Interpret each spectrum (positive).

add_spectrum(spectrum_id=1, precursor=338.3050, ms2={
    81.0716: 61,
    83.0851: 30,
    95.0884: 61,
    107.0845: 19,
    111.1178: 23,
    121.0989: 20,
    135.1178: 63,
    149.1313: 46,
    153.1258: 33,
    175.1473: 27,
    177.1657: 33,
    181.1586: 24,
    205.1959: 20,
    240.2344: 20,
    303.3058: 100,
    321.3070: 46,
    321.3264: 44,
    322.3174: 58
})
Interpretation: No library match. Formula: undetermined. Low-mass fragments fit 135.1178 C10H15+, 83.0851 C6H11+. Retention time: 8.6 min.

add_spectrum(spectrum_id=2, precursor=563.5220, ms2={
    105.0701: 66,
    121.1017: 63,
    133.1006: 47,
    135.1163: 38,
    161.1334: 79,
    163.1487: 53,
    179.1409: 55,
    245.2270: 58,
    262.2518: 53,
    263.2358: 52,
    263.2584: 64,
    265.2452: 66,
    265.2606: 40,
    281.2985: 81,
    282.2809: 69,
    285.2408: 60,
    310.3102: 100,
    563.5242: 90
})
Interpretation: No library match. Formula: undetermined. Low-mass fragments fit 163.1487 C12H19+, 161.1334 C12H17+, 121.1017 C9H13+, 105.0701 C8H9+. Retention time: 8.6 min.

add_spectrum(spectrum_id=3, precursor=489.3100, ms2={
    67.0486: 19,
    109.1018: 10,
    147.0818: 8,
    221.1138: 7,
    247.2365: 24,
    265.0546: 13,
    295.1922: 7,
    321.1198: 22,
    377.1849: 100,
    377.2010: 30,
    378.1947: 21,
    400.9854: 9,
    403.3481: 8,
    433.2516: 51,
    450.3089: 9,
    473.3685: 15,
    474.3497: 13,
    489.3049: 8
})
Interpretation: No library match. Formula: undetermined. Low-mass fragments fit 109.1018 C8H13+. Retention time: 8.6 min.

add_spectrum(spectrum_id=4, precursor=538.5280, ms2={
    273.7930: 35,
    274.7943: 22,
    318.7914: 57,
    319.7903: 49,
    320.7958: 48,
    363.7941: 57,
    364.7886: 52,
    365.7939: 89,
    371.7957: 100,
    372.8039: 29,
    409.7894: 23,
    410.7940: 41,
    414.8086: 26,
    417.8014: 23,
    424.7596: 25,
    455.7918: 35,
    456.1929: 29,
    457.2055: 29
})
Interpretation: Reads as inorganic or metal-containing ion. (p = 0.65). Retention time: 8.6 min.

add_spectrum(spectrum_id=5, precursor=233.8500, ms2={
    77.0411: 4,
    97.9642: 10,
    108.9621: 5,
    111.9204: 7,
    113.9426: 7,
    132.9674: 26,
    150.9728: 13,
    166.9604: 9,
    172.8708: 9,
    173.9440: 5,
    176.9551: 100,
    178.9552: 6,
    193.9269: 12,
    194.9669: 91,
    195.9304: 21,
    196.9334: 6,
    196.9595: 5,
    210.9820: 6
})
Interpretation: Reads as inorganic or metal-containing ion. (p = 0.80). Retention time: 8.6 min.

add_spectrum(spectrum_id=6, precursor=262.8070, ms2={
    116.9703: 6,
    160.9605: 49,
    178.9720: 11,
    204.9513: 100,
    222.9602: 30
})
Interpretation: Reads as inorganic or metal-containing ion. (p = 0.80). Retention time: 8.6 min.

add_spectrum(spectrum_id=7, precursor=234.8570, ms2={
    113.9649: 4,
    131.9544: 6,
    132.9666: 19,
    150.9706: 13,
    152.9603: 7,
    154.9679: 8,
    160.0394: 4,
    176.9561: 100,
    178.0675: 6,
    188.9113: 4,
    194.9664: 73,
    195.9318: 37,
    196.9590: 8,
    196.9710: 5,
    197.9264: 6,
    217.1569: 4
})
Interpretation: Reads as inorganic or metal-containing ion. (p = 0.65). Retention time: 8.6 min.

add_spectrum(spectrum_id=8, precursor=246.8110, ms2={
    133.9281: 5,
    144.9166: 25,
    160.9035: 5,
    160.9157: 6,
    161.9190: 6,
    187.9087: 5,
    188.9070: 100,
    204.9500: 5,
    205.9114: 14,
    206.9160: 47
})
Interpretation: Reads as inorganic or metal-containing ion. (p = 0.80). Retention time: 8.6 min.

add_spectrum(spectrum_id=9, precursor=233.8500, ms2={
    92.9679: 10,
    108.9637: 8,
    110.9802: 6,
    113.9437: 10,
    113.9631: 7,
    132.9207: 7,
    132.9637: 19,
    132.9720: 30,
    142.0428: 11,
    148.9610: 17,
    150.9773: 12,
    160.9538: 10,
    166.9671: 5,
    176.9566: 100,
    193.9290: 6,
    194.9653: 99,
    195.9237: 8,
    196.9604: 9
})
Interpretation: Reads as inorganic or metal-containing ion. (p = 0.65). Retention time: 8.6 min.

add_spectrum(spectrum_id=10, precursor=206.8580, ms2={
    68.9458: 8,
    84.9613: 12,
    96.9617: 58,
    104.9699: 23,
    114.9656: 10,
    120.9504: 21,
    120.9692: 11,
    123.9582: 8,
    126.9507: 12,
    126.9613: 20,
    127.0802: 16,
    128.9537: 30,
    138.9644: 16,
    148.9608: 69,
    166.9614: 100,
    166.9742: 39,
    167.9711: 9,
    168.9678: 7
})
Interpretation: Reads as inorganic or metal-containing ion. (p = 0.65). Retention time: 8.7 min.

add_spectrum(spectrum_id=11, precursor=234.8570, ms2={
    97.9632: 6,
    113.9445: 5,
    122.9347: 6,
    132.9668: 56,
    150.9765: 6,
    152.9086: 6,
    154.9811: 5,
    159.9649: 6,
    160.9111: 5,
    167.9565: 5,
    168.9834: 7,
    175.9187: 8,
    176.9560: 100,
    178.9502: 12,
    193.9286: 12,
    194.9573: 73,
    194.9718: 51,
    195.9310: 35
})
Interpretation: Reads as inorganic or metal-containing ion. (p = 0.65). Retention time: 8.7 min.

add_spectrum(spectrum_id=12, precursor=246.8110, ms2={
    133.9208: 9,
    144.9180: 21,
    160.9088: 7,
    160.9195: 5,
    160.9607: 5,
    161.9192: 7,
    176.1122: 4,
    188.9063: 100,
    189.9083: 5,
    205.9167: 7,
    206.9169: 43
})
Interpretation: Reads as inorganic or metal-containing ion. (p = 0.80). Retention time: 8.7 min.

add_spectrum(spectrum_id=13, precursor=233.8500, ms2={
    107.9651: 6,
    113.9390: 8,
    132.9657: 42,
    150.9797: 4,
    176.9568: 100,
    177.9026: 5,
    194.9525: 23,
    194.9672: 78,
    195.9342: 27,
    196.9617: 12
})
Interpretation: Reads as inorganic or metal-containing ion. (p = 0.80). Retention time: 8.7 min.

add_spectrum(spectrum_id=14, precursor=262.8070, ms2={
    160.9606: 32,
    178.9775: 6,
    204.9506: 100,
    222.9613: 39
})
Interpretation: Reads as inorganic or metal-containing ion. (p = 0.80). Retention time: 8.7 min.

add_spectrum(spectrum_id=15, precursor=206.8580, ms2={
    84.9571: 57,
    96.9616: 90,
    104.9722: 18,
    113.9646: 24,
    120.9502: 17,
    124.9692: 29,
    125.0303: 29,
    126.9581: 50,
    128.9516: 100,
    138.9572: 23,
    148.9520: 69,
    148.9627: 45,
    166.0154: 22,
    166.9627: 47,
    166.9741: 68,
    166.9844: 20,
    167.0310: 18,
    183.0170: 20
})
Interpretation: Reads as inorganic or metal-containing ion. (p = 0.65). Retention time: 8.7 min.

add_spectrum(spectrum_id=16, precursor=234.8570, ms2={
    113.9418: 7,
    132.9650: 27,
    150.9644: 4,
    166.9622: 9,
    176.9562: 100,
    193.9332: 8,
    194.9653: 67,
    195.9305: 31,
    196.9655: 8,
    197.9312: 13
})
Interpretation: Reads as inorganic or metal-containing ion. (p = 0.80). Retention time: 8.7 min.

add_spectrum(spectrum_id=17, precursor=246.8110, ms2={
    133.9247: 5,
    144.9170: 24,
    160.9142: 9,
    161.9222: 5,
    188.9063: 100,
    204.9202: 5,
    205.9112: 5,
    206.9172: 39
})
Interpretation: Reads as inorganic or metal-containing ion. (p = 0.80). Retention time: 8.7 min.

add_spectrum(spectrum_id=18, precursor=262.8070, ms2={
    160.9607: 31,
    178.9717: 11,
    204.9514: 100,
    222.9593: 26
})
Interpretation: Reads as inorganic or metal-containing ion. (p = 0.80). Retention time: 8.7 min.

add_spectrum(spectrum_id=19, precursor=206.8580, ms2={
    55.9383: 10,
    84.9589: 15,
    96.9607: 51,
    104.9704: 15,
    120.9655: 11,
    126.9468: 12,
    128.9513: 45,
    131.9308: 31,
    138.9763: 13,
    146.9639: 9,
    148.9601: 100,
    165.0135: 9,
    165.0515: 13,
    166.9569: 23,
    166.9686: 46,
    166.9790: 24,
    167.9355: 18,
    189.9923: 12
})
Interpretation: Reads as inorganic or metal-containing ion. (p = 0.65). Retention time: 8.7 min.

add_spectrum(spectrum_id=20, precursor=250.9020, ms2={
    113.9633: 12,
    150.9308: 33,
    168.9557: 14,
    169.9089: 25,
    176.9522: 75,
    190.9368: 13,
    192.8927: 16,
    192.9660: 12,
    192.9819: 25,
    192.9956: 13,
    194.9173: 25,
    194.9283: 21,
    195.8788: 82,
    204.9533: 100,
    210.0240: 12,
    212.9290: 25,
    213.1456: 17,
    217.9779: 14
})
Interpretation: Reads as inorganic or metal-containing ion. (p = 0.65). Retention time: 8.7 min.

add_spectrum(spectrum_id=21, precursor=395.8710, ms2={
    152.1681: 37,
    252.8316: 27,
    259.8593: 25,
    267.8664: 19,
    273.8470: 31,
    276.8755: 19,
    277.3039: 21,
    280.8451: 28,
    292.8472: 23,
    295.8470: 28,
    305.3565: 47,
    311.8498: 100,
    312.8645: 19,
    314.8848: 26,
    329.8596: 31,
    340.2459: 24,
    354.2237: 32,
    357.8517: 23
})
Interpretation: Reads as inorganic or metal-containing ion. (p = 0.65). Retention time: 8.7 min.

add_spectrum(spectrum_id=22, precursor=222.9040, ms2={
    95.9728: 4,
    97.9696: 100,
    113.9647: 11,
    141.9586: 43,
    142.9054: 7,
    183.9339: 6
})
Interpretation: Reads as inorganic or metal-containing ion. (p = 0.80). Retention time: 8.7 min.

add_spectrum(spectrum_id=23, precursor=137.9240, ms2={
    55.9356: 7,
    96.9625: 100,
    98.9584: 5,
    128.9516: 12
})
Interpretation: Reads as inorganic or metal-containing ion. (p = 0.80). Retention time: 8.7 min.

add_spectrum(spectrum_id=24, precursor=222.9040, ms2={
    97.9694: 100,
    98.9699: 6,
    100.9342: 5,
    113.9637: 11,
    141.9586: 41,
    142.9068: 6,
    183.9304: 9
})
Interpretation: Reads as inorganic or metal-containing ion. (p = 0.80). Retention time: 8.8 min.

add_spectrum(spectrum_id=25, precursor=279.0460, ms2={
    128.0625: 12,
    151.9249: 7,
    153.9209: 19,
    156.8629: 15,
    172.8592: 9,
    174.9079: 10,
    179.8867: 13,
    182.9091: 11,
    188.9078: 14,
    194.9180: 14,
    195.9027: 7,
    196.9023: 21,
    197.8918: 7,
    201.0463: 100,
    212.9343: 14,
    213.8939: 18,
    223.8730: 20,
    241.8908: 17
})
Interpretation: Reads as inorganic or metal-containing ion. (p = 0.65). Retention time: 8.8 min.

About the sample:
Organism: Lecanicillium psalliotae
Acquired on: Xevo TQ MS
Study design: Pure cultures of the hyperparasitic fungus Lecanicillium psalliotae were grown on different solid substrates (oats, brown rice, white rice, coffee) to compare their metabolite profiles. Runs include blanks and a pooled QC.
This injection: medium: brown rice; strain: H35
Dataset: L psaliote H35 pure compared on three substrates
